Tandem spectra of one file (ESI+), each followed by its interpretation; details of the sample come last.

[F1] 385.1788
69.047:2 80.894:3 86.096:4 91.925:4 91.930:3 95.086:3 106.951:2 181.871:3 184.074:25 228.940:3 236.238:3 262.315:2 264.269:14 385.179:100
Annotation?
By mass alone: 95.086 C7H11+, 86.096 C5H12N+. Eluted at 375 s.

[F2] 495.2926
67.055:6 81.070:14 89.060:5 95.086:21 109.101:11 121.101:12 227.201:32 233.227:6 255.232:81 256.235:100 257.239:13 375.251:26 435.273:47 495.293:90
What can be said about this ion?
Precursor loses C2H4O2 to 435.273. By mass alone: 121.101 C9H13+, 109.101 C8H13+, 95.086 C7H11+, 89.060 C4H9O2+, 81.070 C6H9+, 67.055 C5H7+. Eluted at 370 s.

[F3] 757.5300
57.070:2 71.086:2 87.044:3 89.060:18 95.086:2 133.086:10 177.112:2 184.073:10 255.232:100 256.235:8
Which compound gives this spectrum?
[M+H]+ of C38H76O14; probably CCCCCCCCCCCCCC(=O)OCCOCCOCCOCCOCCOCCOCCOCCOCCOCCOCCOCCO or a near isomer. (p = 0.73). Eluted at 365 s.
Fragment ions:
  255.232: C16H31O2+
  184.073: C9H12O4+•
  133.086: C6H13O3+
  89.060: C4H9O2+
Structure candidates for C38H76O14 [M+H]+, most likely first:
  CCCCCCCCCCCCCC(=O)OCCOCCOCCOCCOCCOCCOCCOCCOCCOCCOCCOCCO 0.73
  other 0.27

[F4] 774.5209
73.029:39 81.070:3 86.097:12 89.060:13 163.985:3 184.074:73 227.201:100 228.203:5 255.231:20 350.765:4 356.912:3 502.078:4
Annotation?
By mass alone: 89.060 C4H9O2+, 86.097 C5H12N+, 73.029 C3H5O2+. Eluted at 361 s.

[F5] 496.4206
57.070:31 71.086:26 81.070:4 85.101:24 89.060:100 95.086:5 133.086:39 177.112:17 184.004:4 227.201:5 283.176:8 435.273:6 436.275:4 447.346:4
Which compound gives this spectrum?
Tentatively 3,6,9,12,15,18-Hexaoxadotriacontan-1-ol, CCCCCCCCCCCCCCOCCOCCOCCOCCOCCOCCO or a related isomer (C26H54O7, [M+NH4]+). Class: Organooxygen compounds. (p = 0.58). Eluted at 380 s.
Fragment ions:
  283.176: C12H27O7+
  227.201: C14H27O2+
  95.086: C7H11+
  85.101: C6H13+
  81.070: C6H9+
  71.086: C5H11+
  57.070: C4H9+
Structure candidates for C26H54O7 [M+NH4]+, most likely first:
  3,6,9,12,15,18-Hexaoxadotriacontan-1-ol, CCCCCCCCCCCCCCOCCOCCOCCOCCOCCOCCO 0.58
  other 0.42

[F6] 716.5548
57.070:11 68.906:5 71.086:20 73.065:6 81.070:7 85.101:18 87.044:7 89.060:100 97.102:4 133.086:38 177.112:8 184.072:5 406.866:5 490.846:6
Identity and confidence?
Tentatively CCCCCCCCCCCCCCOCCOCCOCCOCCOCCOCCOCCOCCOCCOCCOCCO or a related isomer (C36H74O12, [M+NH4]+). Class: Organooxygen compounds. (p = 0.56). Eluted at 376 s.
Fragment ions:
  177.112: C8H17O4+
  133.086: C6H13O3+
  97.102: C7H13+
  89.060: C4H9O2+
  87.044: C4H7O2+
  85.101: C6H13+
  81.070: C6H9+
  73.065: C4H9O+
  71.086: C5H11+
  57.070: C4H9+
Structure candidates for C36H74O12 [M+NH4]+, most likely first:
  CCCCCCCCCCCCCCOCCOCCOCCOCCOCCOCCOCCOCCOCCOCCOCCO 0.56
  other 0.44

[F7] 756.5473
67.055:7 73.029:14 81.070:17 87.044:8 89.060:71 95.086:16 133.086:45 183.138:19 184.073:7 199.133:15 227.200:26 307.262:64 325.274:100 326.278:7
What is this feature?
By mass alone: 133.086 C6H13O3+, 95.086 C7H11+, 89.060 C4H9O2+, 87.044 C4H7O2+, 81.070 C6H9+, 73.029 C3H5O2+. Possible markers: 133.086 (polyethylene glycol unit), 89.060 (polyethylene glycol unit). Eluted at 360 s.

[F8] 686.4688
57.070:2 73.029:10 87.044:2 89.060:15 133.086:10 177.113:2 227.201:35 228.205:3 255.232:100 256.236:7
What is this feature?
Formula candidates: C33H68NO13+ 0.65. The first would be C33H64O13 as [M+NH4]+. Under C33H68NO13+: fragments: 255.232 C16H31O2+, 227.201 C14H27O2+, 133.086 C6H13O3+, 89.060 C4H9O2+, 73.029 C3H5O2+. Eluted at 363 s.

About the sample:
Source given for the study: Homo sapiens
MS platform: Q Exactive
Preparation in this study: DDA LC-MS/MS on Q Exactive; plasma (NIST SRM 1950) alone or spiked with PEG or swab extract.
This injection: method: DDA, Q Exactive
Dataset: KendrickMassFilter EvaluationDataset PUBLIC
Repository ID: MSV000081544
